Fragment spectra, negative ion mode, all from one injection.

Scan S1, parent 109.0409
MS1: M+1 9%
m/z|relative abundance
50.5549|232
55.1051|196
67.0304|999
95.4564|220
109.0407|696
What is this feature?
C5H5N2O-; most likely C5H6N2O as [M-H]-. No structure assigned. This scan alone may not settle the call. Retention time: 19.2 min. Collision energy 77.
Possible structures for C5H6N2O [M-H]- (probability): 1-Acetylimidazole, CC(=O)n1ccnc1 (0.27); none of these (0.73)
Peak assignments: 67.0304 C3H3N2-; 109.0407 C5H5N2O- precursor

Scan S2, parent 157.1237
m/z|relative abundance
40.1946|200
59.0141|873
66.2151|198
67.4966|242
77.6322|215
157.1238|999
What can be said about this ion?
C9H17O2-; most likely C9H18O2 as [M-H]-. No structure assigned. This scan alone may not settle the call. The spectrum may be mixed. Retention time: 19.2 min. Collision energy 77.
Possible structures for C9H18O2 [M-H]- (probability): 3,5,5-trimethyl-hexanoic acid, CC(CC(=O)O)CC(C)(C)C (0.16); none of these (0.84)
Peak assignments: 59.0141 C2H3O2-; 157.1238 C9H17O2- precursor

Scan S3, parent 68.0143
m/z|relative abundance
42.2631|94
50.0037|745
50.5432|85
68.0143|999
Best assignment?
C3H2NO-; most likely C3H3NO as [M-H]-. No structure assigned. This scan alone may not settle the call. Retention time: 19.2 min. Collision energy 77.
Peak assignments: 50.0037 C3N-; 68.0143 C3H2NO- precursor

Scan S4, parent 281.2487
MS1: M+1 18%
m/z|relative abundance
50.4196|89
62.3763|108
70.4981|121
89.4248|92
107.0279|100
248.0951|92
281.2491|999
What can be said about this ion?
Composition C18H33O2-; not identified further. This scan alone may not settle the call. Retention time: 19.2 min. Collision energy 77.

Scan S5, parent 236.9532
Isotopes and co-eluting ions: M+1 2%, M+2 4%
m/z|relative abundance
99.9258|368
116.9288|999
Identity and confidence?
Reads as inorganic or metal-containing ion. This scan alone may not settle the call. Retention time: 19.2 min. Collision energy 77.

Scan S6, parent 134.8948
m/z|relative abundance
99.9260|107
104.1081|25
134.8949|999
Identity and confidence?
Reads as inorganic or metal-containing ion. This scan alone may not settle the call. Retention time: 19.2 min. Collision energy 77.

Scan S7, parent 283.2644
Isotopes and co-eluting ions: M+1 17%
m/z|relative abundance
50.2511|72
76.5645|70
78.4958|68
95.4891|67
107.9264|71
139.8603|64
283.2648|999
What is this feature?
Composition C18H35O2-; not identified further. This scan alone may not settle the call. Retention time: 19.2 min. Collision energy 77.

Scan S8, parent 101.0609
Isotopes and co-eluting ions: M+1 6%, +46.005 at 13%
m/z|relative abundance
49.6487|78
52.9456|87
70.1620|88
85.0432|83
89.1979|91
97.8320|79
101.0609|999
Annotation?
Composition C5H9O2-; not identified further. This scan alone may not settle the call. Retention time: 19.2 min. Collision energy 77.

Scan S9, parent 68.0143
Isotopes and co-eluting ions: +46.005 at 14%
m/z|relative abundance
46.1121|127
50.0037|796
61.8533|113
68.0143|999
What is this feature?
C3H2NO-; most likely C3H3NO as [M-H]-. No structure assigned. This scan alone may not settle the call. Retention time: 19.2 min. Collision energy 77.
Possible structures for C3H3NO [M-H]- (probability): 2-aminocycloprop-2-en-1-one, Nc1cc1=O (0.18); Propiolamide, C#CC(N)=O (0.06); 2-hydroxyprop-2-enenitrile, C=C(O)C#N (0.03); none of these (0.73)
Peak assignments: 50.0037 C3N-; 68.0143 C3H2NO- precursor

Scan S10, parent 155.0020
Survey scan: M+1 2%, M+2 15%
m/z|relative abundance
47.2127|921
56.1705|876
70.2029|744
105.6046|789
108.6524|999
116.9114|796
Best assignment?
Ion formula probably C3H7O5S-. This scan alone may not settle the call. Some main peaks are unassigned, so the spectrum may be mixed. Retention time: 19.2 min. Collision energy 77.

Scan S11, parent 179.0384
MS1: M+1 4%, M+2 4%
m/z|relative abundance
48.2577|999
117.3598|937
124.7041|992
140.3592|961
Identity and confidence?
Ion formula probably C6H11O4S-. This scan alone may not settle the call. Some main peaks are unassigned, so the spectrum may be mixed. Retention time: 19.2 min. Collision energy 77.

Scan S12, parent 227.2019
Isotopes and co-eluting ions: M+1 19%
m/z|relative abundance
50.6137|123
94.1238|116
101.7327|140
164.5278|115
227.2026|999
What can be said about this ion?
Ion formula probably C14H27O2-. This scan alone may not settle the call. Retention time: 19.2 min. Collision energy 77.

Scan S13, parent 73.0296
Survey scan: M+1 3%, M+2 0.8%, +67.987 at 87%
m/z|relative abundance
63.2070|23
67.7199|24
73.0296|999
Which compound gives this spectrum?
Composition C3H5O2-; not identified further. This scan alone may not settle the call. Retention time: 19.2 min. Collision energy 77.

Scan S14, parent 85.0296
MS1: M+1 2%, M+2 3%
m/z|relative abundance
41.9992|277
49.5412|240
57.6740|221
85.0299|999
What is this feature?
Ion formula probably C4H5O2-. This scan alone may not settle the call. Retention time: 19.2 min. Collision energy 77.

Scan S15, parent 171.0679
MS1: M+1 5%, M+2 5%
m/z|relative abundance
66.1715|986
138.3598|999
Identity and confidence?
Composition C9H7N4-; not identified further. This scan alone may not settle the call. Retention time: 19.2 min. Collision energy 77.

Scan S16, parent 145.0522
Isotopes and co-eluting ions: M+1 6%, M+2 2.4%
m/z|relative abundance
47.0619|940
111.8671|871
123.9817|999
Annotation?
Composition C7H5N4-; not identified further. This scan alone may not settle the call. Some main peaks are unassigned, so the spectrum may be mixed. Retention time: 19.2 min. Collision energy 77.

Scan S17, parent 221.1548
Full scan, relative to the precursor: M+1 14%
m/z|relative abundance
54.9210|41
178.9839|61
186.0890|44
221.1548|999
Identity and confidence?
Ion formula probably C14H21O2-. May be an in-source fragment. Retention time: 19.2 min. Collision energy 77.

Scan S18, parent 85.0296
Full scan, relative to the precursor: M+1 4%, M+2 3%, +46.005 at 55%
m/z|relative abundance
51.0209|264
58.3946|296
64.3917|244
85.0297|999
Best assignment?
Ion formula probably C4H5O2-. This scan alone may not settle the call. Retention time: 19.2 min. Collision energy 77.

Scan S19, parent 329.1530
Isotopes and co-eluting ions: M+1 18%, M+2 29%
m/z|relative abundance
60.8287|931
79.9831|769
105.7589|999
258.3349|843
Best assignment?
Ion formula probably C17H26ClO4-. This scan alone may not settle the call. Some main peaks are unassigned, so the spectrum may be mixed. Retention time: 19.2 min. Collision energy 77.

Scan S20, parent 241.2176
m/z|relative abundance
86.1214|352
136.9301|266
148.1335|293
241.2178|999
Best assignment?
Composition C15H29O2-; not identified further. The spectrum may be mixed. Retention time: 19.2 min. Collision energy 77.

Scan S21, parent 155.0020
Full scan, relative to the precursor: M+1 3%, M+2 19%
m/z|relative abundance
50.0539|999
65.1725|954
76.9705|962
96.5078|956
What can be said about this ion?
Composition C3H7O5S-; not identified further. This scan alone may not settle the call. Retention time: 19.2 min. Collision energy 77.

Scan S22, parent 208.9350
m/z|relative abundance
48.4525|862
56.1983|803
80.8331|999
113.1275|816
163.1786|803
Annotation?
Ion formula probably C2H6ClO5S2-. This ion alone may not settle the call. Some main peaks are unassigned, so the spectrum may be mixed. Retention time: 19.2 min. Collision energy 77.

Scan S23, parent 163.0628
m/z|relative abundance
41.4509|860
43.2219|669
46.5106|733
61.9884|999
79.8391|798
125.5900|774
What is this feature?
Ion formula probably C7H7N4O-. This scan alone may not settle the call. Some main peaks are unassigned, so the spectrum may be mixed. Retention time: 19.2 min. Collision energy 77.

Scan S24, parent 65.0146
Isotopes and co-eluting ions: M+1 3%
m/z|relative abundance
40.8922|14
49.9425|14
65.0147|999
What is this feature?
Composition C3HN2-; not identified further. This ion alone may not settle the call. Retention time: 19.2 min. Collision energy 77.

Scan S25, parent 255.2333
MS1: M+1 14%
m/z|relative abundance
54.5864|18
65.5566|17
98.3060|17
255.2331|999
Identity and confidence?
Composition C16H31O2-; not identified further. This scan alone may not settle the call. Retention time: 19.2 min. Collision energy 77.

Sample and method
MS platform: Thermo Orbitrap Exploris 240
Run type: pooled QC
This injection: material: Bacterial cells
Data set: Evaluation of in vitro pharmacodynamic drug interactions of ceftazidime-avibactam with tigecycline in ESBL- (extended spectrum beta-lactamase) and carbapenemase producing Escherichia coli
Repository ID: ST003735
